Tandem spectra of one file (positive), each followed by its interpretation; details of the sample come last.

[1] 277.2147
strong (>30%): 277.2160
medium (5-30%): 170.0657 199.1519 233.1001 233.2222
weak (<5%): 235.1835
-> Ion formula probably C18H29O2+. A better scan would help confirm this. Observed at 442 s.

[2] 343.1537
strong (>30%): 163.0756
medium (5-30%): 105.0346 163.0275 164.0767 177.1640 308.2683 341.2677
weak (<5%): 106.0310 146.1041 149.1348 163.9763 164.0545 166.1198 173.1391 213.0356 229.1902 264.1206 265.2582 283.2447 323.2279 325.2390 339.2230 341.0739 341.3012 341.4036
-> [M+H]+ of C20H22O5; best candidate, uncertain: Di(propylene glycol) dibenzoate, CC(COCC(C)OC(=O)c1ccccc1)OC(=O)c1ccccc1. A better scan would help confirm this. (p = 0.59). Observed at 462 s.
Possible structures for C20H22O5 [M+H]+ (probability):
- Di(propylene glycol) dibenzoate, CC(COCC(C)OC(=O)c1ccccc1)OC(=O)c1ccccc1: 59%
- 2-(2-benzoyloxypropoxy)propyl benzoate, CC(COC(=O)c1ccccc1)OCC(C)OC(=O)c1ccccc1: 8%
- 3-(3-benzoyloxypropoxy)propyl benzoate, O=C(OCCCOCCCOC(=O)c1ccccc1)c1ccccc1: 5%
- none of these: 28%
Fragment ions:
- 163.0756: C10H11O2+
- 105.0346: C7H5O+

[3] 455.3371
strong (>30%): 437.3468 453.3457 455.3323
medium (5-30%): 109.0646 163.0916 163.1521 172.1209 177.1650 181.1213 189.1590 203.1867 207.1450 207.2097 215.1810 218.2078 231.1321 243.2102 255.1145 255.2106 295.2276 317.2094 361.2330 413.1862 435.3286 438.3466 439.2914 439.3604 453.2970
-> Ion formula probably C24H48NaO6+. Another ion of the same compound would help confirm this. Some main peaks are unassigned, so the spectrum may be mixed. Observed at 459 s.

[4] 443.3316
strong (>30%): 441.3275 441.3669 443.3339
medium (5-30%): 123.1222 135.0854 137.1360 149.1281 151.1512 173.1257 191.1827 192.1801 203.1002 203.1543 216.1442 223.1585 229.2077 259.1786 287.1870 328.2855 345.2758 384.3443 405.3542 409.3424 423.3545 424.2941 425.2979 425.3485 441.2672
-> Mass differences fit H2S to 409.3424. Observed at 450 s.

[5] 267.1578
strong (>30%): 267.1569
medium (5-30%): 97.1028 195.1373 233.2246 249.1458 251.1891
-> Ion formula probably C15H23O4+. A better scan would help confirm this. Observed at 443 s.

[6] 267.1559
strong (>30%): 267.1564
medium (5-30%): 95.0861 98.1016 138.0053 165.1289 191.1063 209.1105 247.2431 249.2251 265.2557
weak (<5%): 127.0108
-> Ion formula probably C15H23O4+. A better scan would help confirm this. Observed at 466 s.

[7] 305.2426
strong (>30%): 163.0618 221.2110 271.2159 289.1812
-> The ion is C18H34NaO2+. Another ion of the same compound would help confirm this. Observed at 464 s.

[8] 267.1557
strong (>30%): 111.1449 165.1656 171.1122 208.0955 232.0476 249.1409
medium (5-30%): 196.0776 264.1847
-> Ion formula probably C15H23O4+. A better scan would help confirm this. Observed at 459 s.

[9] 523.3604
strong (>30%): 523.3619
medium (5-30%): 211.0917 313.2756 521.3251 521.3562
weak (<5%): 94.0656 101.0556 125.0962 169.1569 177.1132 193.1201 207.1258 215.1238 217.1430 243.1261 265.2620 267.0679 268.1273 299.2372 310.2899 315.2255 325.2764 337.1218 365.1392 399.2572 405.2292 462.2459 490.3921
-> The ion is C28H52NaO7+. Another ion of the same compound would help confirm this. Observed at 464 s.

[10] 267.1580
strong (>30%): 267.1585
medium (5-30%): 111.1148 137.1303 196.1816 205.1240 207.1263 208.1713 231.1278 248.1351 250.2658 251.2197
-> Ion formula probably C15H23O4+. A better scan would help confirm this. Observed at 451 s.

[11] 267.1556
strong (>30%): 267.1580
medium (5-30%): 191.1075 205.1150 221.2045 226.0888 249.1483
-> The ion is C15H23O4+. A better scan would help confirm this. (p = 0.90). Observed at 441 s.
Fragment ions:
- 267.1580: C15H23O4+ precursor
- 249.1483: C15H21O3+ (loss of H2O)
- 191.1075: C12H15O2+ (loss of C3H8O2)

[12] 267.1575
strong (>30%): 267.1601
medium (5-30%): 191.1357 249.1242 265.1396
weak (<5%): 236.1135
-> Ion formula probably C15H23O4+. A better scan would help confirm this. Observed at 440 s.

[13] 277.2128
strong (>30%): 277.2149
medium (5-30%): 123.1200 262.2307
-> Ion formula probably C18H29O2+. A better scan would help confirm this. Observed at 442 s.

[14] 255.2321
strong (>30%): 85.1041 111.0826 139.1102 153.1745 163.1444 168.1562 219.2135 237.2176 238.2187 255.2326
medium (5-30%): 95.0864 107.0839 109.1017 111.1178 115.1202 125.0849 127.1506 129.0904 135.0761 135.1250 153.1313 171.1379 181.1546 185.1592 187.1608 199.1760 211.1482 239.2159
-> The ion is C16H31O2+. Some main peaks are unassigned, so the spectrum may be mixed. Observed at 441 s.

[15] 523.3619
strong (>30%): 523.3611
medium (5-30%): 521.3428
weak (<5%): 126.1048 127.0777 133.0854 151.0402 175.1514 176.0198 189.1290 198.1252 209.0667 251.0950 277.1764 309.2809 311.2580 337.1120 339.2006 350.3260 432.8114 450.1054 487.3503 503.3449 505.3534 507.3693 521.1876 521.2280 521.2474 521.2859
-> The ion is C28H52NaO7+. Another ion of the same compound would help confirm this. Observed at 465 s.

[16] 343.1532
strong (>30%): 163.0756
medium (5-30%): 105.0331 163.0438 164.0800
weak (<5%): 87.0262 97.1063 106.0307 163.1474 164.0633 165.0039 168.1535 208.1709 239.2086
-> [M+H]+ of C20H22O5; best candidate, uncertain: Di(propylene glycol) dibenzoate, CC(COCC(C)OC(=O)c1ccccc1)OC(=O)c1ccccc1. A better scan would help confirm this. (p = 0.59). Observed at 459 s.
Possible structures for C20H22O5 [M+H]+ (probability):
- Di(propylene glycol) dibenzoate, CC(COCC(C)OC(=O)c1ccccc1)OC(=O)c1ccccc1: 59%
- 2-(2-benzoyloxypropoxy)propyl benzoate, CC(COC(=O)c1ccccc1)OCC(C)OC(=O)c1ccccc1: 7%
- 3-(3-benzoyloxypropoxy)propyl benzoate, O=C(OCCCOCCCOC(=O)c1ccccc1)c1ccccc1: 7%
- none of these: 27%
Fragment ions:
- 163.0756: C10H11O2+
- 105.0331: C7H5O+

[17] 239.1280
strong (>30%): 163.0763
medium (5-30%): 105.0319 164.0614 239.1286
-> C13H19O4+; most likely C13H18O4 as [M+H]+. No structure assigned. Class: Benzene and substituted derivatives. A better scan would help confirm this. (p = 0.89). Observed at 450 s.
Fragment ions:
- 239.1286: C13H19O4+ precursor
- 163.0763: C10H11O2+ (loss of C3H8O2)
- 105.0319: C7H5O+

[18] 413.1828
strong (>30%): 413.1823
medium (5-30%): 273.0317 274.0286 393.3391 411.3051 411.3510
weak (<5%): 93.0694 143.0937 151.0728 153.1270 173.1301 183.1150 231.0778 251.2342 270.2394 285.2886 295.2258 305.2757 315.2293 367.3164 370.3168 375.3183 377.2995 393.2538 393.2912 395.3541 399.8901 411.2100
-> Ion formula probably C22H31NaO4P+. A better scan would help confirm this. Observed at 446 s.

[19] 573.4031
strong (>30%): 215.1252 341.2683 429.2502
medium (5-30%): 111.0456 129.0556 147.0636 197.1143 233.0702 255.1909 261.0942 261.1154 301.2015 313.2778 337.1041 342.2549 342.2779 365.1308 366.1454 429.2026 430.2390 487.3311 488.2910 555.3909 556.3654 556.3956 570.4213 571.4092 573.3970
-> C31H57O9+; most likely C31H56O9 as [M+H]+. No structure assigned. A better scan would help confirm this. (p = 0.73). Observed at 448 s.
Fragment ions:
- 573.3970: C31H57O9+ precursor
- 555.3909: C31H55O8+ (loss of H2O)
- 487.3311: C26H47O8+ (loss of C5H10O)
- 429.2502: C22H37O8+
- 341.2683: C20H37O4+
- 301.2015: C16H29O5+
- 261.0942: C11H17O7+
- 147.0636: C6H11O4+
- 129.0556: C6H9O3+
- 111.0456: C6H7O2+

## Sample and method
Source: Homo sapiens
Instrument: maXis
Method: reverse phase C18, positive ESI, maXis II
Clinical group: deceased
Extract: 80% methanol
Material: skin swab
Treatment: decomposition of donor body outdoors
Project: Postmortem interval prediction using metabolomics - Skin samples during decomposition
